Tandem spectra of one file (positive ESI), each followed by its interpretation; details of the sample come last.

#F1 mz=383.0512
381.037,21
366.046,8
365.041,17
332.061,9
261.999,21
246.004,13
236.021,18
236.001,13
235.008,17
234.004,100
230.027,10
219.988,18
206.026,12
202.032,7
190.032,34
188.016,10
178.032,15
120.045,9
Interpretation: Likely formula C19H14N2O3S2 ([M+H]+, ion C19H15N2O3S2+). (p = 0.89). Observed at 28.5 min.
Peak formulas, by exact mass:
m/z 120.045 C7H6NO+
m/z 178.032 C9H8NOS+
m/z 188.016 C10H6NOS+
m/z 202.032 C11H8NOS+
m/z 206.026 C10H8NO2S+
m/z 219.988 C10H6NOS2+
m/z 230.027 C12H8NO2S+
m/z 234.004 C11H8NOS2+
m/z 236.021 C11H10NOS2+
m/z 246.004 C12H8NOS2+
m/z 261.999 C12H8NO2S2+
m/z 365.041 C19H13N2O2S2+ (loss of H2O)

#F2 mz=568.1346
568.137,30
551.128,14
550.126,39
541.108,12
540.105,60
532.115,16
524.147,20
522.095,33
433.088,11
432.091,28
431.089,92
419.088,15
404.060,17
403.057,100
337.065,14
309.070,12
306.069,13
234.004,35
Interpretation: Tentative composition C31H26N3O4S2+. (p = 0.61). Observed at 28.3 min.
Peak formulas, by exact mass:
m/z 234.004 C11H8NOS2+
m/z 306.069 C17H12N3OS+
m/z 419.088 C23H19N2O2S2+
m/z 431.089 C24H19N2O2S2+
m/z 433.088 C26H15N3O2S+•
m/z 522.095 C29H20N3O3S2+ (loss of C2H6O)
m/z 524.147 C30H26N3O2S2+ (loss of CO2)
m/z 532.115 C31H22N3O2S2+ (loss of 2 H2O)
m/z 540.105 C29H22N3O4S2+ (loss of C2H4)
m/z 550.126 C31H24N3O3S2+ (loss of H2O)
m/z 568.137 C31H26N3O4S2+ (precursor)

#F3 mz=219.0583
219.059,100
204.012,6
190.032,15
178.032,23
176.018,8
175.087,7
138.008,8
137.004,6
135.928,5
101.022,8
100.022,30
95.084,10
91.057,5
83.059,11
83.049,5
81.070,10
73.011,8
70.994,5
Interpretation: Tentative composition C11H11N2OS+. Observed at 28.4 min.

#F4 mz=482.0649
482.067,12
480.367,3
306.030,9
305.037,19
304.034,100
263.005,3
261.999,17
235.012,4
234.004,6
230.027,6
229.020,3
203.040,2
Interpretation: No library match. Ranked ion formulas (unconfirmed): C22H16N3O8S+ (96% of fragment height). Observed at 28.3 min.

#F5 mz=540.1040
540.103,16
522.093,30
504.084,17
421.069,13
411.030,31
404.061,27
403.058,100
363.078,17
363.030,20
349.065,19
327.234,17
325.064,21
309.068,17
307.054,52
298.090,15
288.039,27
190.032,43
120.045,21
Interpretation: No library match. Ranked ion formulas (unconfirmed): C20H27KN3O10S+ (96% of fragment height). Precursor loses 2 H2O to 504.084. Observed at 28.3 min.

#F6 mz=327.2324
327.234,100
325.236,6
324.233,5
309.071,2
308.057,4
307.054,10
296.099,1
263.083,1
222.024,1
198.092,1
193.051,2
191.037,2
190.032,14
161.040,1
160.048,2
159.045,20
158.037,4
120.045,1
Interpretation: Tentative composition C17H36NaO2S+. Another ion of the same compound would help confirm this. Observed at 28.0 min.

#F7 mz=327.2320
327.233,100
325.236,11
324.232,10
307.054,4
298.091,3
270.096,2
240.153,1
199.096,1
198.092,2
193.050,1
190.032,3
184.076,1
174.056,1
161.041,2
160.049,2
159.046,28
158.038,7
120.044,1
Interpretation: Tentative composition C17H36NaO2S+. Another ion of the same compound would help confirm this. (p = 0.72). Observed at 28.1 min.
Peak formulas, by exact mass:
m/z 159.046 C5H12NaO2S+
m/z 327.233 C17H36NaO2S+ (precursor)

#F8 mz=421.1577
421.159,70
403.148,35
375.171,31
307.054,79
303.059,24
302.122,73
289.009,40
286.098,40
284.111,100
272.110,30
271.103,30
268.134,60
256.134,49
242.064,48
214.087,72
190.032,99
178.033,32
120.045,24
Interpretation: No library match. Ranked ion formulas (unconfirmed): C24H25N2O3S+ (95% of fragment height). The first would be C24H24N2O3S as [M+H]+. If C24H25N2O3S+: fragment formulas: 403.148 C24H23N2O2S+, 375.171 C23H23N2O3+, 307.054 C17H11N2O2S+, 303.059 C18H11N2OS+, 302.122 C17H20NO2S+, 284.111 C17H18NOS+, 272.110 C16H18NOS+, 268.134 C17H18NO2+, 256.134 C16H18NO2+, 242.064 C14H12NOS+, 214.087 C13H12NO2+, 178.033 C9H8NOS+, 120.045 C7H6NO+. Precursor loses H2O to 403.148. Observed at 28.6 min.

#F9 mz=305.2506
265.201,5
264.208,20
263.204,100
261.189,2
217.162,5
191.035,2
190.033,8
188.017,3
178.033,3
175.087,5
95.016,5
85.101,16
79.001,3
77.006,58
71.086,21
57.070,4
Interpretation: Likely formula C17H36O2S ([M+H]+, ion C17H37O2S+). (p = 0.73). Observed at 28.0 min.
Peak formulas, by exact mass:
m/z 57.070 C4H9+
m/z 71.086 C5H11+
m/z 77.006 C2H5OS+
m/z 85.101 C6H13+
m/z 95.016 C2H7O2S+
m/z 217.162 C12H25OS+ (loss of C5H12O)
m/z 263.204 C14H31O2S+ (loss of C3H6)
Candidates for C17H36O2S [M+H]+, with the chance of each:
CCCCCCCCCCCCS(=O)CCOC(C)C (in silico), p=16%
something else, p=84%

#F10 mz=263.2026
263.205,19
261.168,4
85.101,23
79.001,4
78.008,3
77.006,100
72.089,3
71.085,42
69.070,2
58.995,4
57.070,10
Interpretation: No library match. Formula: undetermined. Low-mass fragments fit 85.101 C6H13+, 71.085 C5H11+, 57.070 C4H9+. Observed at 28.2 min.

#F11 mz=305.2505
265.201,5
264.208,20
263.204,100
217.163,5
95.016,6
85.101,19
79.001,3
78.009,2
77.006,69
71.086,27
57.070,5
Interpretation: Likely formula C17H36O2S ([M+H]+, ion C17H37O2S+). (p = 0.73). Observed at 28.1 min.
Peak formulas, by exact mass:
m/z 57.070 C4H9+
m/z 71.086 C5H11+
m/z 77.006 C2H5OS+
m/z 85.101 C6H13+
m/z 95.016 C2H7O2S+
m/z 217.163 C12H25OS+ (loss of C5H12O)
m/z 263.204 C14H31O2S+ (loss of C3H6)
Candidates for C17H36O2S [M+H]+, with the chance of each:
CCCCCCCCCCCCS(=O)CCOC(C)C (in silico), p=16%
something else, p=84%

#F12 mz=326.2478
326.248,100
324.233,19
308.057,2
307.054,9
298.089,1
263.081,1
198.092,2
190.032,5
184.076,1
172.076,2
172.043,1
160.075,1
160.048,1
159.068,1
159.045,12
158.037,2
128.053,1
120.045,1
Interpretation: Likely formula C22H31NO ([M+H]+, ion C22H32NO+). Observed at 28.3 min.

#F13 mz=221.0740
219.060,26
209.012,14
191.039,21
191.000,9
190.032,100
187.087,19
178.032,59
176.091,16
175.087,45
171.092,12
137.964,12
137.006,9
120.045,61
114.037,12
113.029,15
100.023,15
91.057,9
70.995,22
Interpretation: Tentative composition C11H13N2OS+. (p = 0.63). Observed at 28.5 min.
Peak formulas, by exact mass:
m/z 70.995 C3H3S+
m/z 114.037 C5H8NS+
m/z 120.045 C7H6NO+
m/z 137.006 C7H5OS+ (loss of C4H8N2)
m/z 171.092 C11H11N2+ (loss of H2OS)
m/z 175.087 C10H11N2O+ (loss of CH2S)
m/z 178.032 C9H8NOS+ (loss of C2H5N)
m/z 187.087 C11H11N2O+ (loss of H2S)

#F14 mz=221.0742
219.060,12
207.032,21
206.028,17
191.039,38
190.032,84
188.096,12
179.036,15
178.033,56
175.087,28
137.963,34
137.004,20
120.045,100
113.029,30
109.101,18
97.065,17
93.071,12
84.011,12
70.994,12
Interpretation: Tentative composition C11H13N2OS+. (p = 0.60). Observed at 28.6 min.
Peak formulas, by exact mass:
m/z 70.994 C3H3S+
m/z 93.071 C7H9+
m/z 97.065 C6H9O+
m/z 120.045 C7H6NO+
m/z 175.087 C10H11N2O+ (loss of CH2S)
m/z 178.033 C9H8NOS+ (loss of C2H5N)
m/z 191.039 C10H9NOS+•

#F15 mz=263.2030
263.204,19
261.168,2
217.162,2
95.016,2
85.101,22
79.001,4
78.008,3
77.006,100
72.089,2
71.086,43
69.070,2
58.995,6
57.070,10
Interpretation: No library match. Ranked ion formulas (unconfirmed): C14H31O2S+ (81% of fragment height). Low-mass fragments fit 85.101 C6H13+, 71.086 C5H11+, 57.070 C4H9+. Observed at 28.2 min.

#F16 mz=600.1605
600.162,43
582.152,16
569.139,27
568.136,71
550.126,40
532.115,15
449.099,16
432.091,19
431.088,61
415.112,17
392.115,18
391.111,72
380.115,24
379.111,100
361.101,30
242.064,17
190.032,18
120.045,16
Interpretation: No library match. Formula: undetermined. Precursor loses H2O to 582.152, CH4O to 568.136. Observed at 28.3 min.

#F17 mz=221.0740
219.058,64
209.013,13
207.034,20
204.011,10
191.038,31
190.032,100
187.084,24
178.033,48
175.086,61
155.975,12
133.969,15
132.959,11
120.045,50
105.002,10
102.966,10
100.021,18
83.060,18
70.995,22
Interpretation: Likely formula C11H12N2OS ([M+H]+, ion C11H13N2OS+). (p = 0.81). Observed at 28.5 min.
Peak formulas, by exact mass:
m/z 70.995 C3H3S+
m/z 83.060 C4H7N2+
m/z 100.021 C4H6NS+
m/z 120.045 C7H6NO+
m/z 175.086 C10H11N2O+ (loss of CH2S)
m/z 178.033 C9H8NOS+ (loss of C2H5N)

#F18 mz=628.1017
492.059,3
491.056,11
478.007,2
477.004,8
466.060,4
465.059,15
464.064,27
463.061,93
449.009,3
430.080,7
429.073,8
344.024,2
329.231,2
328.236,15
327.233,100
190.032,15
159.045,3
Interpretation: Tentative composition C26H32BrN5NaO3S2+. (p = 0.51). Observed at 28.4 min.
Peak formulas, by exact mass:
m/z 327.233 C22H31O2+

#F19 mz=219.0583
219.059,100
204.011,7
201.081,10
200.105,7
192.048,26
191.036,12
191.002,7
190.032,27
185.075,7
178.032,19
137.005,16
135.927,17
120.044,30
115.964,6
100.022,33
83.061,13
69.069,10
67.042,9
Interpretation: Tentative composition C11H11N2OS+. Observed at 28.5 min.

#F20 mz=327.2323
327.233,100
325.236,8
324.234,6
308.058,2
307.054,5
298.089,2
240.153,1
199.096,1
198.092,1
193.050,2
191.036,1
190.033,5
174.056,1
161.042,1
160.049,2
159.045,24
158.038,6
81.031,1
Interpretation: Tentative composition C17H36NaO2S+. Another ion of the same compound would help confirm this. (p = 0.72). Observed at 28.1 min.
Peak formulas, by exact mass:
m/z 159.045 C5H12NaO2S+
m/z 327.233 C17H36NaO2S+ (precursor)

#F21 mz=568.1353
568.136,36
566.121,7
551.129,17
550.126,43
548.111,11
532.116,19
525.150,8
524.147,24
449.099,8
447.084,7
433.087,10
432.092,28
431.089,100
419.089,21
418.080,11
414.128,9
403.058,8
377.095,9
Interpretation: Tentative composition C31H26N3O4S2+. (p = 0.61). Observed at 28.6 min.
Peak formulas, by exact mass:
m/z 414.128 C24H20N3O2S+
m/z 418.080 C23H18N2O2S2+•
m/z 419.089 C23H19N2O2S2+
m/z 431.089 C24H19N2O2S2+
m/z 433.087 C26H15N3O2S+•
m/z 447.084 C24H19N2O3S2+
m/z 449.099 C24H21N2O3S2+
m/z 524.147 C30H26N3O2S2+ (loss of CO2)
m/z 532.116 C31H22N3O2S2+ (loss of 2 H2O)
m/z 550.126 C31H24N3O3S2+ (loss of H2O)
m/z 568.136 C31H26N3O4S2+ (precursor)

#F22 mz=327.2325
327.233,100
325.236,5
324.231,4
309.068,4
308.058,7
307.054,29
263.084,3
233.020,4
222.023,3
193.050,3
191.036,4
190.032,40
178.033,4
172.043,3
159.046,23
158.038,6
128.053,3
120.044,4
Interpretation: Tentative composition C17H36NaO2S+. Another ion of the same compound would help confirm this. Observed at 28.0 min.

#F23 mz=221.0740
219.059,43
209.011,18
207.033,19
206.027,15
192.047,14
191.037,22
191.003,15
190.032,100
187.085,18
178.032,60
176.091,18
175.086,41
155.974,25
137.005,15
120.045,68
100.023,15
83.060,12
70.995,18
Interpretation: Likely formula C11H12N2OS ([M+H]+, ion C11H13N2OS+). (p = 0.81). Observed at 28.5 min.
Peak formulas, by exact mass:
m/z 70.995 C3H3S+
m/z 83.060 C4H7N2+
m/z 120.045 C7H6NO+
m/z 137.005 C7H5OS+ (loss of C4H8N2)
m/z 175.086 C10H11N2O+ (loss of CH2S)
m/z 178.032 C9H8NOS+ (loss of C2H5N)

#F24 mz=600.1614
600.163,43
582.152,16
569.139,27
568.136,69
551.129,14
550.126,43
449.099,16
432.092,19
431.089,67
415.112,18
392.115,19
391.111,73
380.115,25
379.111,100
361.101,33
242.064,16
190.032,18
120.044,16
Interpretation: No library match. Formula: undetermined. Precursor loses H2O to 582.152, CH4O to 568.136. Observed at 28.3 min.

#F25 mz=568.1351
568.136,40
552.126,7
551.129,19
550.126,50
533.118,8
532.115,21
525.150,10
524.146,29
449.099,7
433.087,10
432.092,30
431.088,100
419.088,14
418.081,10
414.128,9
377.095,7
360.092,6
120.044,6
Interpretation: Tentative composition C31H26N3O4S2+. (p = 0.61). Observed at 28.7 min.
Peak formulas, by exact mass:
m/z 120.044 C7H6NO+
m/z 414.128 C24H20N3O2S+
m/z 418.081 C23H18N2O2S2+•
m/z 419.088 C23H19N2O2S2+
m/z 431.088 C24H19N2O2S2+
m/z 433.087 C26H15N3O2S+•
m/z 449.099 C24H21N2O3S2+
m/z 524.146 C30H26N3O2S2+ (loss of CO2)
m/z 532.115 C31H22N3O2S2+ (loss of 2 H2O)
m/z 550.126 C31H24N3O3S2+ (loss of H2O)
m/z 568.136 C31H26N3O4S2+ (precursor)

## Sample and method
Sample origin: Pseudomonas aeruginosa
Acquired on: maXis
Preparation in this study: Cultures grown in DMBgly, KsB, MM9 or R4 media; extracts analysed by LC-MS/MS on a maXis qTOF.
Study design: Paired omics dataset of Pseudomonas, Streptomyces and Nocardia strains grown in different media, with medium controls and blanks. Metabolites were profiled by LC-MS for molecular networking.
Strain: TUEPA
Medium: DMBgly
Project: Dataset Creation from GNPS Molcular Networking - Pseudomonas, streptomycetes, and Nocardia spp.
